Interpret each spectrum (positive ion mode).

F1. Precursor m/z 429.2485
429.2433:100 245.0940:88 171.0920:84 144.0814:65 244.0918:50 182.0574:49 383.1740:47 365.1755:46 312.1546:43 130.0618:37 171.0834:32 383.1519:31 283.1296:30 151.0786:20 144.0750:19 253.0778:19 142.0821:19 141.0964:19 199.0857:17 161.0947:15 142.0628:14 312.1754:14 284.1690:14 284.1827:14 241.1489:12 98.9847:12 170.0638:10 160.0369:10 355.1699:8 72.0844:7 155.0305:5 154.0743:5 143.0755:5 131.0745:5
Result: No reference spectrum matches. No formula scored well. By mass alone: 171.0920 C11H11N2+, 144.0814 C10H10N+. Retention time: 935 s.

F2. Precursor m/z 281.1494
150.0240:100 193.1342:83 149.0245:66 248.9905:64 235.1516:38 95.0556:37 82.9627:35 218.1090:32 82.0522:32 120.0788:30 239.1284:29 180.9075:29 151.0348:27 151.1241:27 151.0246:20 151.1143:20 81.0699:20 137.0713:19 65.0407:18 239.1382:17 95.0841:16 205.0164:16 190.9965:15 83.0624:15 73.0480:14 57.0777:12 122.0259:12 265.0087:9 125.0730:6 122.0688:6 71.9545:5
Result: Best ion formula, uncertain: C14H21N2O4+. This spectrum alone may not be enough to confirm it. Some main peaks are unassigned, so the spectrum may be mixed. Retention time: 936 s.

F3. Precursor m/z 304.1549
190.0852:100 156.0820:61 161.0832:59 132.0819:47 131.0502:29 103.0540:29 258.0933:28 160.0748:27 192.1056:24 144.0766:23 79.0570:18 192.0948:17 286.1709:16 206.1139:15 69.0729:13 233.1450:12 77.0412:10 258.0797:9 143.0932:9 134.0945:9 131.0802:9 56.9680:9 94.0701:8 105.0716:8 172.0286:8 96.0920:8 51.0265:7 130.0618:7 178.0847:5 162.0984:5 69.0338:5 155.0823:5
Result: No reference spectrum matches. No formula scored well. By mass alone: 156.0820 C11H10N+, 144.0766 C5H10N3O2+, 132.0819 C9H10N+, 103.0540 C8H7+. Retention time: 936 s.

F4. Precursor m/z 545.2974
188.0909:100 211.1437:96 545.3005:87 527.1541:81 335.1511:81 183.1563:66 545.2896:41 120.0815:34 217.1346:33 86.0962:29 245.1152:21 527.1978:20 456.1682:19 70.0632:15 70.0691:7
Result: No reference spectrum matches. No formula scored well. By mass alone: 120.0815 C8H10N+, 86.0962 C5H12N+. Commonly read as 120.0815 (phenylalanine immonium), 86.0962 (leucine or isoleucine immonium), though other structures fit. Retention time: 937 s.

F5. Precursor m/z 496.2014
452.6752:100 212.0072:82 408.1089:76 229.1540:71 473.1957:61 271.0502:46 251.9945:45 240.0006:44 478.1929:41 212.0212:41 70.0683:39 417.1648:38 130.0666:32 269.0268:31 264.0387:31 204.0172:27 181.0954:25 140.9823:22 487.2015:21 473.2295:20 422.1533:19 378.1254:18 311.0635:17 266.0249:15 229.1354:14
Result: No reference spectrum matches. No formula scored well. Losses from the precursor: H2O to 478.1929. By mass alone: 130.0666 C9H8N+. Commonly read as 130.0666 (indole methylene), though other structures fit. Retention time: 938 s.

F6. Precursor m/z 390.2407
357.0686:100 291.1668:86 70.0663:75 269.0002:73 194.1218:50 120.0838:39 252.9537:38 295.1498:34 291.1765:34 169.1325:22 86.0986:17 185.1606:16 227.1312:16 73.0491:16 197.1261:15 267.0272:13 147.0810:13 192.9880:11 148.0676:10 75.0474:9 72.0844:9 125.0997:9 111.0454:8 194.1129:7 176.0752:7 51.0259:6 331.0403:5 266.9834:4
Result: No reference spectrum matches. No formula scored well. By mass alone: 111.0454 C6H7O2+, 70.0663 C4H8N+. Commonly read as 70.0663 (proline immonium), though other structures fit. Retention time: 939 s.

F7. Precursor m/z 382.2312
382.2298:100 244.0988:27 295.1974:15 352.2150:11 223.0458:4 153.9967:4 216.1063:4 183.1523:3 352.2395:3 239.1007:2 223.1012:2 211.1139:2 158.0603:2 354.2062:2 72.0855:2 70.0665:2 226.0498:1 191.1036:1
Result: Composition C17H33N3NaO5+; not identified further. Another ion of the same compound would help confirm this. Retention time: 940 s.

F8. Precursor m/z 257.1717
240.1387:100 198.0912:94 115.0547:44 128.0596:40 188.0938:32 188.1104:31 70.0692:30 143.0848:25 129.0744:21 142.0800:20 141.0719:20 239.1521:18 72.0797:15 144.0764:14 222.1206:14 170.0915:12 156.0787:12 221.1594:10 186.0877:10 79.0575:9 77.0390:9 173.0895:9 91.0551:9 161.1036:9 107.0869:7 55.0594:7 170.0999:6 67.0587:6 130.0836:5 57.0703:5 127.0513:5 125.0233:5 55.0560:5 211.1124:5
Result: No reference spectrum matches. No formula scored well. By mass alone: 144.0764 C5H10N3O2+, 57.0703 C4H9+. Retention time: 941 s.

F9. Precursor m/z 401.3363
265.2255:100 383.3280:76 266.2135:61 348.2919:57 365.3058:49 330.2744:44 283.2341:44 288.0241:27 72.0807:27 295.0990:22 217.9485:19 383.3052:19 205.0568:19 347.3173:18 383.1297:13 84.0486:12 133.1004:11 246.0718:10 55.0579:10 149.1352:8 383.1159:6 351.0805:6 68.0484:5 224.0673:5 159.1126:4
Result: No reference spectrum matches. No formula scored well. Losses from the precursor: H2O to 383.3280. By mass alone: 72.0807 C4H10N+. Retention time: 941 s.

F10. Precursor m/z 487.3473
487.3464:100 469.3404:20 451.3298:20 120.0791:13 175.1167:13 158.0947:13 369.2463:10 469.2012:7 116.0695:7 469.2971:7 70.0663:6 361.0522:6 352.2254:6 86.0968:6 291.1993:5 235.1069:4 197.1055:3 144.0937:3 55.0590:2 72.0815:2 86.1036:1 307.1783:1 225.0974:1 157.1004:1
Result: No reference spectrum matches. No formula scored well. Losses from the precursor: H2O to 469.3404, 2 H2O to 451.3298. By mass alone: 86.0968 C5H12N+, 72.0815 C4H10N+, 70.0663 C4H8N+. Commonly read as 86.0968 (leucine or isoleucine immonium), 70.0663 (proline immonium), though other structures fit. Retention time: 942 s.

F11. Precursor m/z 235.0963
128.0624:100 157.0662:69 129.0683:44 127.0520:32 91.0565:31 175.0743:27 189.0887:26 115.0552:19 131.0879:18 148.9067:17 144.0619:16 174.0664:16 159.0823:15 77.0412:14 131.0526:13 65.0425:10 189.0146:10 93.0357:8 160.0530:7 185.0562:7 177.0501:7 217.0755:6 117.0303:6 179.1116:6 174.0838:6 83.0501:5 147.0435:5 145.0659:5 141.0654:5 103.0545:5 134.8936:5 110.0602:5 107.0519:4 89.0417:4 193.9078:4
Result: Likely formula C13H14O4 ([M+H]+, ion C13H15O4+). Retention time: 943 s.

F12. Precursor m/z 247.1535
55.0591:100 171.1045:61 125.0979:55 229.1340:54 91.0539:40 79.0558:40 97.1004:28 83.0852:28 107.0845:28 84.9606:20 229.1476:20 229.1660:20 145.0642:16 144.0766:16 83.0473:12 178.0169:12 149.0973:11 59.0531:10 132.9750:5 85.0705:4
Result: Best ion formula, uncertain: C12H23O5+. This scan alone may not settle the call. Some main peaks are unassigned, so the spectrum may be mixed. Retention time: 943 s.

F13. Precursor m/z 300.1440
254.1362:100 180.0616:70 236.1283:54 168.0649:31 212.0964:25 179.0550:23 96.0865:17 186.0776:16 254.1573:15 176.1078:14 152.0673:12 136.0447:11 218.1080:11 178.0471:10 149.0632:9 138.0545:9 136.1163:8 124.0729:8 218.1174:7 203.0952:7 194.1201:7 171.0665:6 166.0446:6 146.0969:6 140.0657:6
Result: Best ion formula, uncertain: C14H22NO6+. Retention time: 943 s.

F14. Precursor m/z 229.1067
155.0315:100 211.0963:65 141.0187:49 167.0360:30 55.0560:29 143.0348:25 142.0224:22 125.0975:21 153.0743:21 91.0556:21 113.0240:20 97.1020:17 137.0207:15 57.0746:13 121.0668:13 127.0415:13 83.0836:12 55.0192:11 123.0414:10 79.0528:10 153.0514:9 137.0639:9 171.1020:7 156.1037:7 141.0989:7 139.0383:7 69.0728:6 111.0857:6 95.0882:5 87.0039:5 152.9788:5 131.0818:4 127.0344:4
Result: Best ion formula, uncertain: C11H17O5+. Retention time: 944 s.

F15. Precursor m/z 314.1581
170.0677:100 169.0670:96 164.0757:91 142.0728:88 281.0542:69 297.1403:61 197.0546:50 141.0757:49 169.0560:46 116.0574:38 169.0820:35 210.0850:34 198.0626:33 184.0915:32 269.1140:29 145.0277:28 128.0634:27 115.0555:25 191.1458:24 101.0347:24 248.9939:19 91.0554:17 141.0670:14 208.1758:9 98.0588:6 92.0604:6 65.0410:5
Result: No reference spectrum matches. No formula scored well. By mass alone: 115.0555 C9H7+, 101.0347 C3H5N2O2+, 91.0554 C7H7+. Commonly read as 91.0554 (benzyl or tropylium), though other structures fit. Retention time: 945 s.

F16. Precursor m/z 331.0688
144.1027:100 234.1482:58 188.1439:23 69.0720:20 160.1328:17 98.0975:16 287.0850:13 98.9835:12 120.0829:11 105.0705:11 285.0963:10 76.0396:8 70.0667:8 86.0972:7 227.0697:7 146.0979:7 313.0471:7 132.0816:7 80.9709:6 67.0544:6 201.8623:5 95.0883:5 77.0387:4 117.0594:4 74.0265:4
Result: Composition C17H12N2NaO4+; not identified further. Another ion of the same compound would help confirm this. Some main peaks are unassigned, so the spectrum may be mixed. Retention time: 946 s.

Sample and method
Source given for the study: vinegar
MS platform: Agilent 5977B,  TripleTOF5600
Sample: material: commercial vinegar
Dataset: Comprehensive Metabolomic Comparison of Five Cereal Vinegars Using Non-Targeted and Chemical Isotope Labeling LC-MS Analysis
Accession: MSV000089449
